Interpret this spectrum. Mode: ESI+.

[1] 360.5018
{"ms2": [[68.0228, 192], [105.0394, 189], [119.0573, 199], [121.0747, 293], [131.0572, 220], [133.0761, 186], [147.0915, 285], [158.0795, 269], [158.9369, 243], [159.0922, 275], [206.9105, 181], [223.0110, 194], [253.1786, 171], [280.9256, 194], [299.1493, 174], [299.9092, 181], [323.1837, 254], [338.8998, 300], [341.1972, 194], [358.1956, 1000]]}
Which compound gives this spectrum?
Small ions: 159.0922 C10H11N2+, 147.0915 C9H11N2+, 133.0761 C8H9N2+. Possible markers: 159.0922 (tryptophan immonium). Retention 55 s.

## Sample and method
Sample origin: Sarcophyton glaucum
Acquired on: maXis
Sample metadata: setting: KB Channel; latitude and longitude as deposited: 7.31 N, 134.52 E; material: soft coral crude extract; method: C18 reverse phase, ESI positive, maXis; extract: dichloromethane-methanol (1:1); strain: S. glaucum clade F
Study: Sarcophyton coral samples from Palau
